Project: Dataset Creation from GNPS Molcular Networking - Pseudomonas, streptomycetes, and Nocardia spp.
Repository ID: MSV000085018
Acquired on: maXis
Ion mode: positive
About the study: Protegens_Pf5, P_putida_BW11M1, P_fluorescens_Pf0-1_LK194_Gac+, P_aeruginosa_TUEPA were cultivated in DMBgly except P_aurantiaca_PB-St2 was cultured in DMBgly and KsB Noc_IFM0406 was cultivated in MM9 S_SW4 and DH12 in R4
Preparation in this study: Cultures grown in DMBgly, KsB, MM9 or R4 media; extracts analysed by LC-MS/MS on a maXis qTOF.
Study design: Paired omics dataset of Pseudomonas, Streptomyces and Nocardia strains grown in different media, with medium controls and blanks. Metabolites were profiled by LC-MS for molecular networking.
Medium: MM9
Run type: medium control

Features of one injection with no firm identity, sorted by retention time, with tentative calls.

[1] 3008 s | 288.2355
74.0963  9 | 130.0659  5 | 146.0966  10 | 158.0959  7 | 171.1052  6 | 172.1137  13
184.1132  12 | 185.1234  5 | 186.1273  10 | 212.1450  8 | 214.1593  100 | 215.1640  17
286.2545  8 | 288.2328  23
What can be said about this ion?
Fragments: 214.1593 C15H20N+, 186.1273 C13H16N+, 158.0959 C11H12N+, 146.0966 C10H12N+, 130.0659 C9H8N+, 74.0963 C4H12N+. Ion formula probably C19H30NO+.

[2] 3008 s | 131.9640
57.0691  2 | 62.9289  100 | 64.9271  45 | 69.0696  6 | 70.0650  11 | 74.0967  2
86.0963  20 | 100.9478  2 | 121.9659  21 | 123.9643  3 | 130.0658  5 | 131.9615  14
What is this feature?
Reads as inorganic or metal-containing ion.

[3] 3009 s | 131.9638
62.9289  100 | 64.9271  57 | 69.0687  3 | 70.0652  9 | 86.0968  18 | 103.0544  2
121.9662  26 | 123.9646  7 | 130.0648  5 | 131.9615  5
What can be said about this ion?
Reads as inorganic or metal-containing ion.

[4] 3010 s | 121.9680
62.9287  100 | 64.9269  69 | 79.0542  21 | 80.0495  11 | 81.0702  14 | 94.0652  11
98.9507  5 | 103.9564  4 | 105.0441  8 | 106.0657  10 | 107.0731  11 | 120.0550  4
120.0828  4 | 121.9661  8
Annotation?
Reads as inorganic or metal-containing ion. A better scan would help confirm this.

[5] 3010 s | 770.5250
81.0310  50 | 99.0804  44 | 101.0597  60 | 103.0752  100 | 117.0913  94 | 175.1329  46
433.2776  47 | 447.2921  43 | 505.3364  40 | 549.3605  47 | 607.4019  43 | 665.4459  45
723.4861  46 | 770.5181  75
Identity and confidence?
Fragments with one fitting formula: 117.0913 C6H13O2+, 103.0752 C5H11O2+, 101.0597 C5H9O2+. Formula: undetermined. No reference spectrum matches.

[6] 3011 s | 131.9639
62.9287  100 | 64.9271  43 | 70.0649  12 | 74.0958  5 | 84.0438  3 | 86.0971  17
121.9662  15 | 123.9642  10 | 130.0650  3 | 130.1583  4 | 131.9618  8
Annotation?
Reads as inorganic or metal-containing ion.

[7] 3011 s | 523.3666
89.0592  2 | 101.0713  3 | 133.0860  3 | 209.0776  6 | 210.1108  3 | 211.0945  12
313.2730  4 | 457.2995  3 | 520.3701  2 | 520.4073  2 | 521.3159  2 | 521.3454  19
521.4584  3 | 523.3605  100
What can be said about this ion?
Fragments with one fitting formula: 133.0860 C6H13O3+, 101.0713 C4H9N2O+, 89.0592 C4H9O2+. Formula: undetermined. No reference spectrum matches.

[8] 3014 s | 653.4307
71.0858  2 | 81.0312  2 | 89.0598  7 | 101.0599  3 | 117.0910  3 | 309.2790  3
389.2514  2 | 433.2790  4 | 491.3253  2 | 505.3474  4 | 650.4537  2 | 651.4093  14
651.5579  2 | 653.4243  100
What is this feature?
Fragments with one fitting formula: 117.0910 C6H13O2+, 101.0599 C5H9O2+, 89.0598 C4H9O2+. Formula: undetermined. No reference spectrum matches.

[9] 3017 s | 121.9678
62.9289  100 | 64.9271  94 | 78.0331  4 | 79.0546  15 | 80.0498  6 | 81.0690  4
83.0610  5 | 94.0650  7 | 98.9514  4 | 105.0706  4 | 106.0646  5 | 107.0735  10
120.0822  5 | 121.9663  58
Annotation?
Reads as inorganic or metal-containing ion.

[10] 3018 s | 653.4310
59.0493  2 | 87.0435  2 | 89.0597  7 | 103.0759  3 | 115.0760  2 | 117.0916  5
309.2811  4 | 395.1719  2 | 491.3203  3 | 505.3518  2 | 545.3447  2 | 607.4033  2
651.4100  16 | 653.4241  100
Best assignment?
Fragments with one fitting formula: 117.0916 C6H13O2+, 103.0759 C5H11O2+, 89.0597 C4H9O2+. Formula: undetermined. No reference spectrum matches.

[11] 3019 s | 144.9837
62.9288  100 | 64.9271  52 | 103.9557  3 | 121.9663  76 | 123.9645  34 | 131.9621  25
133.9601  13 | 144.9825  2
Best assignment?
Reads as inorganic or metal-containing ion.

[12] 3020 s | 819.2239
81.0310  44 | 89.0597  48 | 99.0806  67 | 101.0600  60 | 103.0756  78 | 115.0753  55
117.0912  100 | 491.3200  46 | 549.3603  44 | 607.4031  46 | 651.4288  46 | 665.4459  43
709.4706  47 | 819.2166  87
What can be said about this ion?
Fragments with one fitting formula: 117.0912 C6H13O2+, 103.0756 C5H11O2+, 99.0806 C6H11O+. Formula: undetermined. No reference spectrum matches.

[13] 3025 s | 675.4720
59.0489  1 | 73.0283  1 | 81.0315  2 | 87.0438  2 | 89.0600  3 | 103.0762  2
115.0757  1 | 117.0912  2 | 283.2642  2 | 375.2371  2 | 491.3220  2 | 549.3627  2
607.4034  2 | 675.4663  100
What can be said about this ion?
Neutral losses: C5H8 to 607.4034. Fragments with one fitting formula: 117.0912 C6H13O2+, 89.0600 C4H9O2+, 87.0438 C4H7O2+. Candidate ion formulas, none certain: C36H67O11+ (score 0.12, explains 81%). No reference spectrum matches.

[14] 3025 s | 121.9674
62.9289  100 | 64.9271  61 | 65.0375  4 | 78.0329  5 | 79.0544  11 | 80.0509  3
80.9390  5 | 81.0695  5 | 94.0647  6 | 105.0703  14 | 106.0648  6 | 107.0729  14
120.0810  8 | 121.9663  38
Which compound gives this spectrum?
Reads as inorganic or metal-containing ion.

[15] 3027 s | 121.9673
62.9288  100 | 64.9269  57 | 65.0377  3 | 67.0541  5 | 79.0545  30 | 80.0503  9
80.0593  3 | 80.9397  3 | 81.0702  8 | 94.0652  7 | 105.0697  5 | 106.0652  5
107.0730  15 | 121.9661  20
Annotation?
Reads as inorganic or metal-containing ion.

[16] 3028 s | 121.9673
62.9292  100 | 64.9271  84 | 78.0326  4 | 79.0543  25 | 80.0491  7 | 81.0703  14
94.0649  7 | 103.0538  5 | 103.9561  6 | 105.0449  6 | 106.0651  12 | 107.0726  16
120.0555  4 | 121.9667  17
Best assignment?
Reads as inorganic or metal-containing ion.

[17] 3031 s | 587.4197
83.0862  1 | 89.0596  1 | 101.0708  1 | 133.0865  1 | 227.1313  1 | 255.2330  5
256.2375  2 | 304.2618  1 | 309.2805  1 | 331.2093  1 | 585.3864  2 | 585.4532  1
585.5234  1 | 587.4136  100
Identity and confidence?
Fragments with one fitting formula: 133.0865 C6H13O3+, 101.0708 C4H9N2O+, 89.0596 C4H9O2+. Formula: undetermined. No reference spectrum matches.

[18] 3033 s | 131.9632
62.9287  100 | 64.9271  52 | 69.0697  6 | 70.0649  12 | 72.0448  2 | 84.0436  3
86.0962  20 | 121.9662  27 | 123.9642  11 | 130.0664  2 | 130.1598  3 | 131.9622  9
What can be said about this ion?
Reads as inorganic or metal-containing ion.

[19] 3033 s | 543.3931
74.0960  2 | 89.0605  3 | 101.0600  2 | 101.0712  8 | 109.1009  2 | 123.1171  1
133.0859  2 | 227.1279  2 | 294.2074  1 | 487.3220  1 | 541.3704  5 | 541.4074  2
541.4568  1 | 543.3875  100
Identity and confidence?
Fragments with one fitting formula: 133.0859 C6H13O3+, 101.0712 C4H9N2O+, 74.0960 C4H12N+. Formula: undetermined. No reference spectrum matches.

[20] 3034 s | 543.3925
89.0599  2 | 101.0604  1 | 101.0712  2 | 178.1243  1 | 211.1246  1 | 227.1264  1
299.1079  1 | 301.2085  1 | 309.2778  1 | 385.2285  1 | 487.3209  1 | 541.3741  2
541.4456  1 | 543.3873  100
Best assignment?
Fragments with one fitting formula: 101.0712 C4H9N2O+, 101.0604 C5H9O2+, 89.0599 C4H9O2+. Formula: undetermined. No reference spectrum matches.

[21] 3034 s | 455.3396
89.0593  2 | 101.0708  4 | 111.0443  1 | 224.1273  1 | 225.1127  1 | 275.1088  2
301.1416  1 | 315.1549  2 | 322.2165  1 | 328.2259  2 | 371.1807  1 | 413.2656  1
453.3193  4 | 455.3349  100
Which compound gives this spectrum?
Fragments with one fitting formula: 111.0443 C6H7O2+, 101.0708 C4H9N2O+, 89.0593 C4H9O2+. Formula: undetermined. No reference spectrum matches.

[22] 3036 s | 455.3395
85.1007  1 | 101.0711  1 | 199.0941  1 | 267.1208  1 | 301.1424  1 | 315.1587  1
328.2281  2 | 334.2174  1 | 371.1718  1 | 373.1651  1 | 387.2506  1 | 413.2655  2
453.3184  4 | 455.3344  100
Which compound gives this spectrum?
Fragments with one fitting formula: 101.0711 C4H9N2O+, 85.1007 C6H13+. Formula: undetermined. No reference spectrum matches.

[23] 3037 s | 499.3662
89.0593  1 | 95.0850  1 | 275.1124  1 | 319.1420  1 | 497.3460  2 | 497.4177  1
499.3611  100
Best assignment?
Fragments with one fitting formula: 95.0850 C7H11+, 89.0593 C4H9O2+. Candidate ion formulas, none certain: C28H51O7+ (score 0.17, explains 72%). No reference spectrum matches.

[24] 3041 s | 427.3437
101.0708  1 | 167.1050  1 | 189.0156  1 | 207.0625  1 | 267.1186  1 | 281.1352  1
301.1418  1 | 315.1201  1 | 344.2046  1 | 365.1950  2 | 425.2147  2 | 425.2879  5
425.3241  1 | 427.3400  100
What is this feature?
Fragments with one fitting formula: 101.0708 C4H9N2O+. Formula: undetermined. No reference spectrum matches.

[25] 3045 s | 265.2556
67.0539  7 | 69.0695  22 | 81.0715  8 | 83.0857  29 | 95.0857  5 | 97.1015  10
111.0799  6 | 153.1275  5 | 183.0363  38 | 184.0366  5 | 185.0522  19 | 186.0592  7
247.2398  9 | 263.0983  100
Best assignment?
Composition C18H33O+; not identified further. Some main peaks are unassigned, so the spectrum may be mixed.

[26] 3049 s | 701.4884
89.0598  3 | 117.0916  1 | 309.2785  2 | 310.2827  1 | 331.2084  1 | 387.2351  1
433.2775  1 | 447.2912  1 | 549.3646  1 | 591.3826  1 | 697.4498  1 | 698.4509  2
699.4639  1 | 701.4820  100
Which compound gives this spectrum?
Ion formula probably C36H70NaO11+. Another ion of the same compound would help confirm this.

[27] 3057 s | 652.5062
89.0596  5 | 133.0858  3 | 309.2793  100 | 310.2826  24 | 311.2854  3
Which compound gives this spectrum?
Tentatively CCCCCCCCC=CCCCCCCCC(=O)OCCOCCOCCOCCOCCOCCOCCOCCO or a related isomer (C34H66O10, [M+NH4]+).
Possible structures for C34H66O10 [M+NH4]+ (probability): CCCCCCCCC=CCCCCCCCC(=O)OCCOCCOCCOCCOCCOCCOCCOCCO: 60%; not listed: 40%

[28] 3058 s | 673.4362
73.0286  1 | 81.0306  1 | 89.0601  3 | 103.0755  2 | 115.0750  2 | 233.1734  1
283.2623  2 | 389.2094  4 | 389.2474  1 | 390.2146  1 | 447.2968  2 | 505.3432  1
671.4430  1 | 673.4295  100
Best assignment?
Composition C34H66KO10+; not identified further. Another ion of the same compound would help confirm this.

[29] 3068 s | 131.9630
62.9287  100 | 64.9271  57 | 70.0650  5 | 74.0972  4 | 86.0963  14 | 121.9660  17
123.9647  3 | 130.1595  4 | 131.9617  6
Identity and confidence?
Reads as inorganic or metal-containing ion.
